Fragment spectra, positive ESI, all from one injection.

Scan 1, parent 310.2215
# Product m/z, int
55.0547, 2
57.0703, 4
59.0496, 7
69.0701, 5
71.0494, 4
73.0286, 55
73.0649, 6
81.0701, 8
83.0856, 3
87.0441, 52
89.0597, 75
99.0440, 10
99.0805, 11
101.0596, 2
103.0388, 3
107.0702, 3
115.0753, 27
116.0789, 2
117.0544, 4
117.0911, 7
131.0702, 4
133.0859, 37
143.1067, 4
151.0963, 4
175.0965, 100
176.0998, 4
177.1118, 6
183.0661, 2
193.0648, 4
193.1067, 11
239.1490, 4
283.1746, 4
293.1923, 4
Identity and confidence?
Fragments with one fitting formula: 117.0911 C6H13O2+, 99.0805 C6H11O+, 99.0440 C5H7O2+, 89.0597 C4H9O2+, 87.0441 C4H7O2+, 81.0701 C6H9+, 73.0649 C4H9O+, 73.0286 C3H5O2+, 59.0496 C3H7O+. Formula candidates: C14H32NO6+ (score 0.31, explains 82%). Retention time: 144 s.

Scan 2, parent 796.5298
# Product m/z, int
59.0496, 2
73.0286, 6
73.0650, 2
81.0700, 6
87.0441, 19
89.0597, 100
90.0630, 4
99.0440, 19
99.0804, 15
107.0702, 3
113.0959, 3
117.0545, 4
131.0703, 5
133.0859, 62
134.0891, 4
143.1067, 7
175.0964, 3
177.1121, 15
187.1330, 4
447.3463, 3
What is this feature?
Ion formula probably C36H78NO17+. Retention time: 155 s.
Fragment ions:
73.0286: C3H5O2+
81.0700: C6H9+
87.0441: C4H7O2+
89.0597: C4H9O2+
99.0440: C5H7O2+
99.0804: C6H11O+
131.0703: C6H11O3+
143.1067: C8H15O2+
177.1121: C8H17O4+

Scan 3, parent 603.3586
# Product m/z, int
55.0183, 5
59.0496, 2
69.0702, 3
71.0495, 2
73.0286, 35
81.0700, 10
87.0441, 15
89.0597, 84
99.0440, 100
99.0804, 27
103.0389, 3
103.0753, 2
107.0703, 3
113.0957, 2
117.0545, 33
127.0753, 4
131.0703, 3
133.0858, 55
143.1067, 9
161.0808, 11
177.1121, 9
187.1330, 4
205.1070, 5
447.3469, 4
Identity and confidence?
C27H55O14+; most likely C27H54O14 as [M+H]+. No structure assigned. Retention time: 151 s.
Fragment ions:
55.0183: C3H3O+
73.0286: C3H5O2+
81.0700: C6H9+
87.0441: C4H7O2+
89.0597: C4H9O2+
99.0440: C5H7O2+
99.0804: C6H11O+
117.0545: C5H9O3+
143.1067: C8H15O2+
161.0808: C7H13O4+
177.1121: C8H17O4+
187.1330: C10H19O3+
205.1070: C9H17O5+

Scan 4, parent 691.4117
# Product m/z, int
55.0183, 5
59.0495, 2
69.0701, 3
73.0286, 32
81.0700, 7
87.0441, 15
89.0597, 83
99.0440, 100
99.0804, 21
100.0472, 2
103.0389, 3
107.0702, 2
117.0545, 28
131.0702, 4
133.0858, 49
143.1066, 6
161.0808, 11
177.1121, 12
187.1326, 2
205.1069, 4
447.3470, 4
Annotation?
Ion formula probably C31H63O16+. This ion alone may not settle the call. Retention time: 154 s.
Fragment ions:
55.0183: C3H3O+
73.0286: C3H5O2+
81.0700: C6H9+
87.0441: C4H7O2+
89.0597: C4H9O2+
99.0440: C5H7O2+
99.0804: C6H11O+
117.0545: C5H9O3+
143.1066: C8H15O2+
161.0808: C7H13O4+
177.1121: C8H17O4+

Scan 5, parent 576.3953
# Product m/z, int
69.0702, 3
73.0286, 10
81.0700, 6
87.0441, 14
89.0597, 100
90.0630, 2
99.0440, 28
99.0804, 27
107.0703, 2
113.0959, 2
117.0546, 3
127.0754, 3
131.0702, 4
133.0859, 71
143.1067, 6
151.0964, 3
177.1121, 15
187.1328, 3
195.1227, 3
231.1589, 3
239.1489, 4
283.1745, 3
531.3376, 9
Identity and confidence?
Ion formula probably C26H58NO12+. Retention time: 141 s.
Fragment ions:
73.0286: C3H5O2+
81.0700: C6H9+
87.0441: C4H7O2+
89.0597: C4H9O2+
99.0440: C5H7O2+
99.0804: C6H11O+
131.0702: C6H11O3+
143.1067: C8H15O2+
177.1121: C8H17O4+
239.1489: C10H23O6+
531.3376: C24H51O12+ (loss of C2H7N)
Candidates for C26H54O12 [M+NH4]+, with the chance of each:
CCCCOCCOCCOCCOCCOCCOCCOCCOCCOCCOCCOCCO 0.22
other 0.78

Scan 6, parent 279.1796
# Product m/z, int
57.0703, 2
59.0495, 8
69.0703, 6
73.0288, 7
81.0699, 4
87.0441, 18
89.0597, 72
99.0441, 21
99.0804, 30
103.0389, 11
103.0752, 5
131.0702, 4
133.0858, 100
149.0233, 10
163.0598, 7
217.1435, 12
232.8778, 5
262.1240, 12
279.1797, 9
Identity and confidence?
Ion formula probably C13H27O6+. Retention time: 140 s.
Fragment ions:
59.0495: C3H7O+
69.0703: C5H9+
73.0288: C3H5O2+
87.0441: C4H7O2+
89.0597: C4H9O2+
99.0441: C5H7O2+
99.0804: C6H11O+
103.0389: C4H7O3+
103.0752: C5H11O2+
163.0598: C6H11O5+
217.1435: C11H21O4+ (loss of C2H6O2)
279.1797: C13H27O6+ (precursor)
Candidates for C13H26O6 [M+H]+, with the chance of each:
CCC1(COCCOCCOCCO)COCOC1 0.06
C=CCOCCOCCOCCOCCOCCO 0.04
other 0.90

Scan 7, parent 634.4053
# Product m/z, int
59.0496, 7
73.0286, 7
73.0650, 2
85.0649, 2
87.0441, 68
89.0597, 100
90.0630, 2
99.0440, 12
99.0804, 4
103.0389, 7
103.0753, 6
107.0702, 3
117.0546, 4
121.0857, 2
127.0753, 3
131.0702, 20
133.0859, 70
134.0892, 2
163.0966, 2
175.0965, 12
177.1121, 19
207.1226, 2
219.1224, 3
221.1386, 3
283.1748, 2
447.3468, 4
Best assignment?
Fragments with one fitting formula: 131.0702 C6H11O3+, 103.0753 C5H11O2+, 103.0389 C4H7O3+, 99.0440 C5H7O2+, 89.0597 C4H9O2+, 87.0441 C4H7O2+, 73.0286 C3H5O2+, 59.0496 C3H7O+. Formula candidates: C34H56N3O8+ (score 0.42, explains 100%). Retention time: 153 s.

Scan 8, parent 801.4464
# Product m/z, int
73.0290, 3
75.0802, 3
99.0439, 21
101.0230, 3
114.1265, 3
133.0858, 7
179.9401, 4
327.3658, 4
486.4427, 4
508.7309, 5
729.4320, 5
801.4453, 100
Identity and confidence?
Ion formula probably C35H70NaO18+. This ion alone may not settle the call. Retention time: 159 s.
Fragment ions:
73.0290: C3H5O2+
75.0802: C4H11O+
99.0439: C5H7O2+
101.0230: C4H5O3+
801.4453: C35H70NaO18+ (precursor)

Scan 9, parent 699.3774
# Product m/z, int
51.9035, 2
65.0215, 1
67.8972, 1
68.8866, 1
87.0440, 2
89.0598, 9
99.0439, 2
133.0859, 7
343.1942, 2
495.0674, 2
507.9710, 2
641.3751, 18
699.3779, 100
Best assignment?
C30H60NaO16+; most likely C30H60O16 as [M+Na]+. No structure assigned. This ion alone may not settle the call. Retention time: 153 s.
Fragment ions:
87.0440: C4H7O2+
89.0598: C4H9O2+
99.0439: C5H7O2+
699.3779: C30H60NaO16+ (precursor)

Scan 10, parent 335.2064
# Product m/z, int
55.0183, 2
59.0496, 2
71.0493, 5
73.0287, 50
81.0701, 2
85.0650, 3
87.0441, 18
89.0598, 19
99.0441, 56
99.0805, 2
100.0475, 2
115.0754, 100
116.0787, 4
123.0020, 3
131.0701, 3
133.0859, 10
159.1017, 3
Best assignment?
C16H31O7+; most likely C16H30O7 as [M+H]+. No structure assigned. Retention time: 124 s.
Fragment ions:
71.0493: C4H7O+
73.0287: C3H5O2+
87.0441: C4H7O2+
89.0598: C4H9O2+
99.0441: C5H7O2+
115.0754: C6H11O2+

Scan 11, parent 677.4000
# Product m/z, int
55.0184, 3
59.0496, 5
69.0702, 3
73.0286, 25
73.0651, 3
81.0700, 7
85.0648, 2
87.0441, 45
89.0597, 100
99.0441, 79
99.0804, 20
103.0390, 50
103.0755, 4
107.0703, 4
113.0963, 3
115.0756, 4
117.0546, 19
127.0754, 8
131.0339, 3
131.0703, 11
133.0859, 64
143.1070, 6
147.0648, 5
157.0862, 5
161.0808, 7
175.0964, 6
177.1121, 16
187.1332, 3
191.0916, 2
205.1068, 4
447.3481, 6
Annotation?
Fragments with one fitting formula: 143.1070 C8H15O2+, 131.0703 C6H11O3+, 127.0754 C7H11O2+, 117.0546 C5H9O3+, 103.0390 C4H7O3+, 99.0804 C6H11O+, 99.0441 C5H7O2+, 89.0597 C4H9O2+, 87.0441 C4H7O2+, 81.0700 C6H9+, 73.0286 C3H5O2+. Formula candidates: C36H57N2O10+ (score 0.25, explains 100%). Retention time: 153 s.

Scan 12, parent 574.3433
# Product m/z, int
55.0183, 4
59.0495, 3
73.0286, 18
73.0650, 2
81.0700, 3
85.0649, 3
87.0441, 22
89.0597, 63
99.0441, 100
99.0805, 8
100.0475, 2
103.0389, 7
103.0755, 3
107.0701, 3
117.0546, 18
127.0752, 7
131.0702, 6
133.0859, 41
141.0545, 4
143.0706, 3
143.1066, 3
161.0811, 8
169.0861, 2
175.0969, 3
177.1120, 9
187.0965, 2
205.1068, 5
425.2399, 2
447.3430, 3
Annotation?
Tentatively C=CC(=O)OCCOCCOCCOCCOCCOCCOCCOCCOCCOCCOCCO (C25H48O13, [M+NH4]+). Retention time: 151 s.
Fragment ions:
55.0183: C3H3O+
73.0286: C3H5O2+
87.0441: C4H7O2+
89.0597: C4H9O2+
99.0441: C5H7O2+
99.0805: C6H11O+
103.0389: C4H7O3+
117.0546: C5H9O3+
127.0752: C7H11O2+
131.0702: C6H11O3+
161.0811: C7H13O4+
177.1120: C8H17O4+
205.1068: C9H17O5+
Candidates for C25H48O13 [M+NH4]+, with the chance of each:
C=CC(=O)OCCOCCOCCOCCOCCOCCOCCOCCOCCOCCOCCO 0.70
other 0.30

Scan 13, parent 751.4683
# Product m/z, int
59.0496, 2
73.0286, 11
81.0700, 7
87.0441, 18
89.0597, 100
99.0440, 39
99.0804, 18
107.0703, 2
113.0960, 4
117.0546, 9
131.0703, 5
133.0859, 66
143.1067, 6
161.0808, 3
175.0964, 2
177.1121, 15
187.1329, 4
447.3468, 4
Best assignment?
Ion formula probably C34H71O17+. This ion alone may not settle the call. Retention time: 155 s.
Fragment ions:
73.0286: C3H5O2+
81.0700: C6H9+
87.0441: C4H7O2+
89.0597: C4H9O2+
99.0440: C5H7O2+
99.0804: C6H11O+
113.0960: C7H13O+
117.0546: C5H9O3+
131.0703: C6H11O3+
143.1067: C8H15O2+
177.1121: C8H17O4+
187.1329: C10H19O3+

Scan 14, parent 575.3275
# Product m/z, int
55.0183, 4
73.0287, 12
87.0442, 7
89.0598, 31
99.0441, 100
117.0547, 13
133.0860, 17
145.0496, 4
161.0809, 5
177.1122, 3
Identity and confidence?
Ion formula probably C25H51O14+. This ion alone may not settle the call. Retention time: 132 s.
Fragment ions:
55.0183: C3H3O+
73.0287: C3H5O2+
87.0442: C4H7O2+
89.0598: C4H9O2+
99.0441: C5H7O2+
117.0547: C5H9O3+
161.0809: C7H13O4+

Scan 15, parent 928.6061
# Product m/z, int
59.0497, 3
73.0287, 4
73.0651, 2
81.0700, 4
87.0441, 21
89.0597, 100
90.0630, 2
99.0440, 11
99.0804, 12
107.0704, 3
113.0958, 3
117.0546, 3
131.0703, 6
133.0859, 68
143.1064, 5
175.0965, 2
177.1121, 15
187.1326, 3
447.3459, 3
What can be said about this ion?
Fragments with one fitting formula: 131.0703 C6H11O3+, 99.0804 C6H11O+, 99.0440 C5H7O2+, 89.0597 C4H9O2+, 87.0441 C4H7O2+. Retention time: 160 s.

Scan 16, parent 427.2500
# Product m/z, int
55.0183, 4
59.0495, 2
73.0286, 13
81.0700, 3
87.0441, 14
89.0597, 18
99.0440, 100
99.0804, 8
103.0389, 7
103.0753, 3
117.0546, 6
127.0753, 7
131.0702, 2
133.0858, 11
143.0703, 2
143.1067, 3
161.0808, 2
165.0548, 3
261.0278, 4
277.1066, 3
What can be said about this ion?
Fragments with one fitting formula: 127.0753 C7H11O2+, 117.0546 C5H9O3+, 103.0389 C4H7O3+, 99.0804 C6H11O+, 99.0440 C5H7O2+, 89.0597 C4H9O2+, 87.0441 C4H7O2+, 73.0286 C3H5O2+. Formula candidates: C23H39O5S+ (score 0.42, explains 93%). Retention time: 139 s.

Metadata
Source given for the study: environmental samples
Instrument: Q Exactive
Preparation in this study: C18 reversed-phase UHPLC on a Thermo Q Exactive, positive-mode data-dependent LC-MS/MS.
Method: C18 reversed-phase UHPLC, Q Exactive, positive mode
Data set: EMP 500 Metabolomics
Tags: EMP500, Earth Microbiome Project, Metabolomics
